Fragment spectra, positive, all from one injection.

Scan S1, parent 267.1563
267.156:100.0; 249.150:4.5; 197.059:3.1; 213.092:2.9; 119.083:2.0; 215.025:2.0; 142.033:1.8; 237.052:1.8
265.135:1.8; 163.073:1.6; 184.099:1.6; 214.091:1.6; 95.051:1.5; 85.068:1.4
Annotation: Unassigned. Retention time: 245 s.

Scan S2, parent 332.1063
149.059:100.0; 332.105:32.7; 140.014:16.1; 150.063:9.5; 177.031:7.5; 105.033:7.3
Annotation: Tentative composition C18H19ClNO3+. A better scan would help confirm this. Retention time: 261 s.

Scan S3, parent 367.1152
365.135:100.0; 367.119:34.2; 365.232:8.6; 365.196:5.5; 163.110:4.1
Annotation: Tentative composition C19H20NaO6+. A better scan would help confirm this. Much of the strong signal is not assigned to this ion. Retention time: 259 s.

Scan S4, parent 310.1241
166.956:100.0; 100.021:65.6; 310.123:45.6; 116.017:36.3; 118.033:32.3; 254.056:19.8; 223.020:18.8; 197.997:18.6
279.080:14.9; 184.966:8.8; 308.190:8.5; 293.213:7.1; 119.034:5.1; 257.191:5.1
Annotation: C12H25NO4PS+; most likely C12H24NO4PS as [M+H]+. No structure assigned. Retention time: 261 s.

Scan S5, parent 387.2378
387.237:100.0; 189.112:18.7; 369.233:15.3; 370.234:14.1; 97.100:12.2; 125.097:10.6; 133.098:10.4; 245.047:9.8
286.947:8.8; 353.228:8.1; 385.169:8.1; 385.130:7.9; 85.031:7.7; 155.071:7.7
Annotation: Tentative composition C20H35O7+. Retention time: 242 s.

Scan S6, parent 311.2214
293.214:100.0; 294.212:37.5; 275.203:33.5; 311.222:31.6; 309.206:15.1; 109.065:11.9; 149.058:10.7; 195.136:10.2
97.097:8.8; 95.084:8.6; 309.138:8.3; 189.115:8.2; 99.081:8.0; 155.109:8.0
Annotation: Composition C18H31O4+; not identified further. Retention time: 255 s.

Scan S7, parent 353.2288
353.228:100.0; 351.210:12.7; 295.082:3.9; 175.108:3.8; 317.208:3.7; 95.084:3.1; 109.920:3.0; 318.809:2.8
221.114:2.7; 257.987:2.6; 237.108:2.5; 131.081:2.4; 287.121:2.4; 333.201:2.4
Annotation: Mass differences fit 2 H2O to 317.208. Small ions: 131.081 C5H11N2O2+. Retention time: 242 s.

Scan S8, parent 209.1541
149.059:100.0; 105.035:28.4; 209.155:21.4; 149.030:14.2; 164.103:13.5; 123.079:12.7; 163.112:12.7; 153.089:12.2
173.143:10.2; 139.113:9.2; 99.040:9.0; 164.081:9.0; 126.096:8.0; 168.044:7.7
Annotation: Mass differences fit C2H6O to 163.112. Tentative composition C13H21O2+. Much of the strong signal is not assigned to this ion. Retention time: 244 s.

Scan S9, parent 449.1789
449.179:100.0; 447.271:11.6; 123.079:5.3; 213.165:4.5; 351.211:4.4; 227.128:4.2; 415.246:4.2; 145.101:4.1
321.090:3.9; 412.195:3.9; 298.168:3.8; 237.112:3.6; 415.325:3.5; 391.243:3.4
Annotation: Tentative composition C21H30NaO9+. A better scan would help confirm this. Retention time: 259 s.

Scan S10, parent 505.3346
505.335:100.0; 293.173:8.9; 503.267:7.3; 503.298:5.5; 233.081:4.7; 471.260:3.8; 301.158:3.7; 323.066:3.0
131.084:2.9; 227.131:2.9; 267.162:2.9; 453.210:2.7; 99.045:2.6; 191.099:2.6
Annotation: Tentative composition C24H50NaO9+. Another ion of the same compound would help confirm this. Retention time: 254 s.

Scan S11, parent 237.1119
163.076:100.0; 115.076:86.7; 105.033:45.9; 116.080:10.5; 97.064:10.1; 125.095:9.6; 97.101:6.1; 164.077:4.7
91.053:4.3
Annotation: C13H17O4+; most likely C13H16O4 as [M+H]+. No structure assigned. Likely class: Benzene and substituted derivatives. A better scan would help confirm this. Retention time: 248 s.

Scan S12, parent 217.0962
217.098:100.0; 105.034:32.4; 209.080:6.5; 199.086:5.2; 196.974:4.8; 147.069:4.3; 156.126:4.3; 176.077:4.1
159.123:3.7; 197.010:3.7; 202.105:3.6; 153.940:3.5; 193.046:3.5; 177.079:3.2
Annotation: Mass differences fit H2O to 199.086. Composition C12H13N2O2+; not identified further. A better scan would help confirm this. Retention time: 259 s.

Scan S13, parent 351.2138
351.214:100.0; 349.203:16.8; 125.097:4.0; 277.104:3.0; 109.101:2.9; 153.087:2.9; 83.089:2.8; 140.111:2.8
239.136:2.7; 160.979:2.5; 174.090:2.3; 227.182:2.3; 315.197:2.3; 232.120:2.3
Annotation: Tentative composition C18H32NaO5+. Another ion of the same compound would help confirm this. Retention time: 256 s.

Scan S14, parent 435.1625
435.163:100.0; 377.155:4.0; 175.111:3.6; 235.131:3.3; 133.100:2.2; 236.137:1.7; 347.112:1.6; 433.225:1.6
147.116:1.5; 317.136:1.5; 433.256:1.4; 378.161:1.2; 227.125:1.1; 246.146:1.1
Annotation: Tentative composition C20H28NaO9+. Retention time: 247 s.

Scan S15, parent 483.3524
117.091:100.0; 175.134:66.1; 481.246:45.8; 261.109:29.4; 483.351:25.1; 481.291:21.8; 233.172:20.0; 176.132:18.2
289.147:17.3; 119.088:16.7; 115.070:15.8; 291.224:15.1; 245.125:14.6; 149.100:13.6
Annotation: [M+H]+ of C24H50O9; best candidate, uncertain: PPG (8), CC(O)COC(C)COC(C)COC(C)COC(C)COC(C)COC(C)COC(C)CO. Much of the strong signal is not assigned to this ion. Retention time: 256 s.

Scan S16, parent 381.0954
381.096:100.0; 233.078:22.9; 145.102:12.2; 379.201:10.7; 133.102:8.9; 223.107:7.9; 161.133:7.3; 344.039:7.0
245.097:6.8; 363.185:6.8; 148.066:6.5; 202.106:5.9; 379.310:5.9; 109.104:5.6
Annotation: Tentative composition C19H18NaO7+. A better scan would help confirm this. Retention time: 261 s.

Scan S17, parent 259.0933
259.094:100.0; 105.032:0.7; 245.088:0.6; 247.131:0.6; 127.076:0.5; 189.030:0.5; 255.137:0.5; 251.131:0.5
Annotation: Composition C13H16NaO4+; not identified further. A better scan would help confirm this. Retention time: 247 s.

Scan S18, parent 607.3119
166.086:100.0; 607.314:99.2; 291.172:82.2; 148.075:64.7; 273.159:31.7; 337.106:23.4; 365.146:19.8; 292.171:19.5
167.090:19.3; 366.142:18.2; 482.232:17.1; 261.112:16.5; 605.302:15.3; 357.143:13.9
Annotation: Tentative composition C33H43N4O7+. Likely class: Tetrapyrroles and derivatives. A better scan would help confirm this. Retention time: 245 s.

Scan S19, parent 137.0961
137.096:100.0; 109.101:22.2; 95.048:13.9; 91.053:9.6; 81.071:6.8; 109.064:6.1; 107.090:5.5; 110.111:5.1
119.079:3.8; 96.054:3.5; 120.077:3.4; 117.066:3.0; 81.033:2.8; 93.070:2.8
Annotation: Mass differences fit CO to 109.101, C2H4 to 109.064, C3H6 to 95.048, C4H8 to 81.033. Composition C9H13O+; not identified further. A better scan would help confirm this. Retention time: 249 s.

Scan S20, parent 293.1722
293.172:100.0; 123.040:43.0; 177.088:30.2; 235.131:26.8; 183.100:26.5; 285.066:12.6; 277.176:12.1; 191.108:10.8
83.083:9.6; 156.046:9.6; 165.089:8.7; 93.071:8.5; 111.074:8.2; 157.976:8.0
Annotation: Tentative composition C15H26NaO4+. Retention time: 252 s.

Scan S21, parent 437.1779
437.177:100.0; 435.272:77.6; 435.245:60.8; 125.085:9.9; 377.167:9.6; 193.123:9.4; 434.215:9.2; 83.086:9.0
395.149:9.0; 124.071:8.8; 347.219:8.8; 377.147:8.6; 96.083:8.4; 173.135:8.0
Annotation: Tentative composition C20H30NaO9+. A better scan would help confirm this. Retention time: 243 s.

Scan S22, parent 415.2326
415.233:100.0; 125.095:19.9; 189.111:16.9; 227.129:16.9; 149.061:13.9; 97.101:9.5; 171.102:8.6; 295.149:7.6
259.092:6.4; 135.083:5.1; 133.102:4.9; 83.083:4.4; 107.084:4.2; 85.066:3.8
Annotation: Composition C21H35O8+; not identified further. A better scan would help confirm this. Retention time: 248 s.

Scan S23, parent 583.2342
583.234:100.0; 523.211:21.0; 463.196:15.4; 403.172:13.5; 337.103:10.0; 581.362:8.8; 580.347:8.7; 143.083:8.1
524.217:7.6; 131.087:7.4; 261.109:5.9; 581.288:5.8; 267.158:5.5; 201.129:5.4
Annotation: Mass differences fit C6H12O6 to 403.172. Composition C26H40NaO13+; not identified further. A better scan would help confirm this. Retention time: 263 s.

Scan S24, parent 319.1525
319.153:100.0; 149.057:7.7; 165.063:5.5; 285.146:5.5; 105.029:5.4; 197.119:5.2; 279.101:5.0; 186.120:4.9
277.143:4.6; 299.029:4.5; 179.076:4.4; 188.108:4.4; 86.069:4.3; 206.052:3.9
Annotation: Mass differences fit C2H2O to 277.143. Tentative composition C18H23O5+. A better scan would help confirm this. Retention time: 263 s.

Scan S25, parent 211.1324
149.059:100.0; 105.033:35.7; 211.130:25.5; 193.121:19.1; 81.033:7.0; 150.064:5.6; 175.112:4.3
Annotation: C12H19O3+; most likely C12H18O3 as [M+H]+. No structure assigned. A better scan would help confirm this. Retention time: 258 s.

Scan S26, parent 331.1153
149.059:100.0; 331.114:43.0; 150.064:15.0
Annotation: Tentative composition C16H20NaO6+. Retention time: 247 s.

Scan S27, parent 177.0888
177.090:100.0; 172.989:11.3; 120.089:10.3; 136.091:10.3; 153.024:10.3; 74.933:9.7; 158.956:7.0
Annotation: Tentative composition C9H14NaO2+. A better scan would help confirm this. Retention time: 249 s.

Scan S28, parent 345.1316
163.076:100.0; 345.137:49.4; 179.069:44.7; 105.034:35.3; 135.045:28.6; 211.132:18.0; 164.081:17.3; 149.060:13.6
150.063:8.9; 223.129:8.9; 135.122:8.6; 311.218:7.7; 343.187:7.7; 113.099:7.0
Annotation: Tentative composition C17H22NaO6+. A better scan would help confirm this. Retention time: 258 s.

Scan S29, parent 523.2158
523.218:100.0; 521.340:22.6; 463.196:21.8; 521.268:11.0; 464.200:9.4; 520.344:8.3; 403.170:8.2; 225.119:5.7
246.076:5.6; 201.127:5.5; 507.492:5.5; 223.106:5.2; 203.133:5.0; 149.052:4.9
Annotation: Not annotated. Retention time: 260 s.

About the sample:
Organism or sample type: Homo sapiens
Acquired on: maXis
Sample: material: feces
Dataset: Danone fermentation study
Keywords: fecal, fermentation, fermented foods
Accession: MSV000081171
